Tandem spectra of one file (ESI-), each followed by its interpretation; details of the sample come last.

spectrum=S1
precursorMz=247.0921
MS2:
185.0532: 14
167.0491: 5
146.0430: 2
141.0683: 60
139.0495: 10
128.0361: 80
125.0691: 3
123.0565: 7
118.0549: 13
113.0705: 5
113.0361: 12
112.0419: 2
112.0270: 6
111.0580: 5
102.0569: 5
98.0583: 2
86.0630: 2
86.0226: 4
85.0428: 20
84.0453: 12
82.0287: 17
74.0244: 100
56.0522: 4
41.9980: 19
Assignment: [M-H]- of C9H16N2O6; a weak lead is Glu-Thr, CC(O)C(NC(=O)C(N)CCC(=O)O)C(=O)O or something close to it. RT = 422 s.
Fragment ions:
  41.9980 CNO-
  74.0244 C2H4NO2-
  82.0287 C4H4NO-
  84.0453 C4H6NO-
  102.0569 C4H8NO2-
  113.0361 C4H5N2O2-
  123.0565 C6H7N2O-
  128.0361 C5H6NO3-
Structure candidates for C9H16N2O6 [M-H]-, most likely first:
  0.23 Glu-Thr, CC(O)C(NC(=O)C(N)CCC(=O)O)C(=O)O
  0.77 something else

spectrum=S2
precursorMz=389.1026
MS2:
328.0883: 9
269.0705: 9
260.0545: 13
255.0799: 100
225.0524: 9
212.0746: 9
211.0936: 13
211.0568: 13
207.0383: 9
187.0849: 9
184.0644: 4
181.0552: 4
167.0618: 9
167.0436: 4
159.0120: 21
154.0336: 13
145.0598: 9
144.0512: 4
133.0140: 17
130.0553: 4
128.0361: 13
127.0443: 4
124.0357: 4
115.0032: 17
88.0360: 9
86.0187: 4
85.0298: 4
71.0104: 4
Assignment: Candidate ion formulas, none certain: C15H21N2O8S- 0.46. By mass alone: 115.0032 C4H3O4-. RT = 422 s

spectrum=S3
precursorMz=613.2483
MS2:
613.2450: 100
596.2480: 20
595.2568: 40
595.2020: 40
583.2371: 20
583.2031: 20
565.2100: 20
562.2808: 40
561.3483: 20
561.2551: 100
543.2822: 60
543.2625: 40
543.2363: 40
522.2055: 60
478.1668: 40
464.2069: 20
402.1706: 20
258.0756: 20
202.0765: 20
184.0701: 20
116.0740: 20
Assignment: Candidate ion formulas, none certain: C37H36F3N2OS- 0.35. Precursor loses CH2O to 583.2371. RT = 425 s

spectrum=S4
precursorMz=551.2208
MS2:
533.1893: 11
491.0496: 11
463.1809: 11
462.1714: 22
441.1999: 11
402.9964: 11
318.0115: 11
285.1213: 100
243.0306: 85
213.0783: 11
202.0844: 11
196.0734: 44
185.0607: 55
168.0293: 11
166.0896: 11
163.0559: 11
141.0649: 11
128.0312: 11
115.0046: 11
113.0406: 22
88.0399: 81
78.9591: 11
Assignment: By mass alone: 115.0046 C4H3O4-, 113.0406 C9H5-, 88.0399 C3H6NO2-. RT = 427 s

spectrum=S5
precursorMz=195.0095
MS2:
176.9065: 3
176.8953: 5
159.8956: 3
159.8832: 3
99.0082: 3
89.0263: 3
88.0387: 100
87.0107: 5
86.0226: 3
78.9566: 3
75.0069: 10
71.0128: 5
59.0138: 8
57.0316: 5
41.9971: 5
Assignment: By mass alone: 71.0128 C3H3O2-, 59.0138 C2H3O2-. The spectrum may be mixed. RT = 422 s

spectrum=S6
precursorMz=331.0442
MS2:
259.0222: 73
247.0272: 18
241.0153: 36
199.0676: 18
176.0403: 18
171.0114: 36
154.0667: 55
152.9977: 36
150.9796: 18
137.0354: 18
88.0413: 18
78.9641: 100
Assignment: Best ion formula, uncertain: C9H16O11P-. Much of the strong signal is not assigned to this ion. RT = 426 s

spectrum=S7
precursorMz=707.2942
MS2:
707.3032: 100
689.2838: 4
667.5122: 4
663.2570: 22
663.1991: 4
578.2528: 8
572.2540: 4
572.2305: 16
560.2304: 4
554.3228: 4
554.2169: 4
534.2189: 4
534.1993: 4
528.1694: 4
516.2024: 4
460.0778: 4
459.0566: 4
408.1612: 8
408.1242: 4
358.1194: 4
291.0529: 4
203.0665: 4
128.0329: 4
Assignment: Candidate ion formulas, none certain: C36H43N4O11- 0.11. Precursor loses H2O to 689.2838, C5H7NO3 to 578.2528. RT = 423 s

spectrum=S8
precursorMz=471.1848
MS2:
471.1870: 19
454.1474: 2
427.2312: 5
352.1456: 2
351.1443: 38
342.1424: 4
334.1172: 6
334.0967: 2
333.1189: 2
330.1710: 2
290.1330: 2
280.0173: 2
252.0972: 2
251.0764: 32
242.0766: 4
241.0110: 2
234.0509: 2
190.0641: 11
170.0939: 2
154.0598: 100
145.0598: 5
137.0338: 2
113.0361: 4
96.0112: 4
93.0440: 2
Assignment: No confident match or formula. RT = 422 s

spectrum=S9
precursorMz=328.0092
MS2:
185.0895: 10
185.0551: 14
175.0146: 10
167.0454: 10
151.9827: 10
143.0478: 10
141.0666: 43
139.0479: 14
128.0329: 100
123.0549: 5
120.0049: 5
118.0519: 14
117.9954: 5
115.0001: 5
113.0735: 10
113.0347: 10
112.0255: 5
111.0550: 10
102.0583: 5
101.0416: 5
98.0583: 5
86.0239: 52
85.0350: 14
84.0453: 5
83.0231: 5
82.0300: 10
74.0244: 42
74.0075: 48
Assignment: By mass alone: 113.0347 C4H5N2O2-, 86.0239 C3H4NO2-, 82.0300 C4H4NO-, 74.0244 C2H4NO2-. Commonly read as 74.0244 (glycinate), though other structures fit. RT = 422 s

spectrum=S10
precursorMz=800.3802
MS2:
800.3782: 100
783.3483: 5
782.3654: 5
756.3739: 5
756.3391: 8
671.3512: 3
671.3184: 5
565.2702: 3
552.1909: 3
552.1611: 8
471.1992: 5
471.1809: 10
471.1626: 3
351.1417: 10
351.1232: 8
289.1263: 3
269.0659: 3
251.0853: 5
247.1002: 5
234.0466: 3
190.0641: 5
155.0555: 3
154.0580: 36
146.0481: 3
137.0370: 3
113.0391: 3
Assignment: Precursor loses NH3 to 783.3483, H2O to 782.3654. By mass alone: 113.0391 C9H5-. RT = 422 s

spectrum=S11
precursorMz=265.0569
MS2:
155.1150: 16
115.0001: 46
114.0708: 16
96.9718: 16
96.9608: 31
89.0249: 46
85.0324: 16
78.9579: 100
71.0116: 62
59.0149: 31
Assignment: Ion formula C9H13O9-; adduct and structure open. A better scan would help confirm this. Much of the strong signal is not assigned to this ion. RT = 426 s

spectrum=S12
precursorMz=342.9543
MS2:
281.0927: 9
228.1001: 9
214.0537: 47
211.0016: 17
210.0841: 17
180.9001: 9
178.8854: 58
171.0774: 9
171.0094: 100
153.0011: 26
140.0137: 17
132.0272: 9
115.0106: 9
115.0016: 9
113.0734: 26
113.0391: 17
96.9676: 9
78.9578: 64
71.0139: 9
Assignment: Likely inorganic or metal-containing ion. A better scan would help confirm this. The spectrum may be mixed. RT = 427 s

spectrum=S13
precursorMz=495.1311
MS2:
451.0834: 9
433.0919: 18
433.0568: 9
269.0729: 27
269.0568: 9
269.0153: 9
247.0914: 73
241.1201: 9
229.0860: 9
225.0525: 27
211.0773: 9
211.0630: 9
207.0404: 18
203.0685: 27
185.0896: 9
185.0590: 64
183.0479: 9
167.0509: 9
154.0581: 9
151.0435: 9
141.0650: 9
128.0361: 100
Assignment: Candidate ion formulas, none certain: C25H21F2N4O3S- 0.29. RT = 423 s

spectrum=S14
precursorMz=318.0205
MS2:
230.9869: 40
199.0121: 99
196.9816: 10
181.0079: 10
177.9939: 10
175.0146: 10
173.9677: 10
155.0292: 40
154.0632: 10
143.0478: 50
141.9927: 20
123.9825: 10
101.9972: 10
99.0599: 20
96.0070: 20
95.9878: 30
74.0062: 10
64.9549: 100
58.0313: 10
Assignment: Ion formula C8H13N3NaO5S2-; adduct and structure open. Another ion of the same compound would help confirm this. RT = 429 s.
Fragment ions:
  74.0062 C2H4NS-
  95.9878 C2H3NNaS-
  96.0070 C2H3NNaO2-
  123.9825 C3H3NNaOS-
  141.9927 C6H6S2-•
  155.0292 C6H7N2OS-
  175.0146 C3H8N2NaO3S-
  181.0079 C7H5N2O2S-
  196.9816 C5H6N2NaOS2-
  230.9869 C5H8N2NaO3S2- loss of C3H5NO2

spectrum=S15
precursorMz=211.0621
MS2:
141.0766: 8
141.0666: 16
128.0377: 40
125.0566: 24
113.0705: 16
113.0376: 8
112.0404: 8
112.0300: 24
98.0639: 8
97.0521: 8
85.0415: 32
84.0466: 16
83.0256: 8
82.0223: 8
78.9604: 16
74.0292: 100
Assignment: By mass alone: 85.0415 C3H5N2O-, 83.0256 C3H3N2O-. RT = 424 s

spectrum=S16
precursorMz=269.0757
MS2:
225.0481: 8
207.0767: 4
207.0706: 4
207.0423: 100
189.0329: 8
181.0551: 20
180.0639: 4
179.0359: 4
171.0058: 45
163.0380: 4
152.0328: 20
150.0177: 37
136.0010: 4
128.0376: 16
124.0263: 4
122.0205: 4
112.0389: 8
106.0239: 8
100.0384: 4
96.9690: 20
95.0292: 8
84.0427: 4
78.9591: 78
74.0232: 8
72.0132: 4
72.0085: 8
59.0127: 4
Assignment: Ion formula C9H14N2NaO6-; adduct and structure open. Another ion of the same compound would help confirm this. RT = 420 s

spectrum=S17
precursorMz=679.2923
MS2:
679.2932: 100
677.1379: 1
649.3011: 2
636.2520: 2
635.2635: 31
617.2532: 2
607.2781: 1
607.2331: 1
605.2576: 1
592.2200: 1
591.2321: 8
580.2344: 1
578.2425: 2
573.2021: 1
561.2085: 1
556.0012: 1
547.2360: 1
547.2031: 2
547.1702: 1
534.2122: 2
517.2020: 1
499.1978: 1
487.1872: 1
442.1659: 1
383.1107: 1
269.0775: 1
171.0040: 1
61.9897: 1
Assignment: Candidate ion formulas, none certain: C29H47N2O16- 0.15. RT = 420 s

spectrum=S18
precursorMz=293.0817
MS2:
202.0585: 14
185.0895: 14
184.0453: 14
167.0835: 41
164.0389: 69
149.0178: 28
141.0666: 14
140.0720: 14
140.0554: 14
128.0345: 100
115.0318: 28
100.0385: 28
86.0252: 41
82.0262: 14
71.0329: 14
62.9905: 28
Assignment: Best ion formula, uncertain: C10H17N2O6S-. A better scan would help confirm this. RT = 425 s.
Fragment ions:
  62.9905 CH3OS-
  86.0252 C3H4NO2-
  128.0345 C5H6NO3-
  140.0554 C3H10NO5-
  140.0720 C7H10NO2-
  141.0666 C6H9N2O2-
  149.0178 C7H5N2S-
  164.0389 C5H10NO3S-
  167.0835 C8H11N2O2-
  202.0585 C7H10N2O5-•

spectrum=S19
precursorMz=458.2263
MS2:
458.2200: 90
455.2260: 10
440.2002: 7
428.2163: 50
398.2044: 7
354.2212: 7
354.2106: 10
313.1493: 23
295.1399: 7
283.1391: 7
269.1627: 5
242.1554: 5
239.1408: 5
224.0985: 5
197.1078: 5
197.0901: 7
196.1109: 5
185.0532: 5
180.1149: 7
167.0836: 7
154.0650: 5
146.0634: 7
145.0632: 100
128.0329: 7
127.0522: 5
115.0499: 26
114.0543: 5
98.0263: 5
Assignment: Precursor loses CH2O to 428.2163. RT = 419 s

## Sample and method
Species: Homo sapiens
Mass spectrometer: ABI Sciex 6600 TripleTOF
Study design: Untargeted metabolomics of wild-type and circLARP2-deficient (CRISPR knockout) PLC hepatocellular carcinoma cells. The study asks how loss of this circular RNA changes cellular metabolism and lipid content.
Material: Cultured cells
Genotype: wild type
Strain: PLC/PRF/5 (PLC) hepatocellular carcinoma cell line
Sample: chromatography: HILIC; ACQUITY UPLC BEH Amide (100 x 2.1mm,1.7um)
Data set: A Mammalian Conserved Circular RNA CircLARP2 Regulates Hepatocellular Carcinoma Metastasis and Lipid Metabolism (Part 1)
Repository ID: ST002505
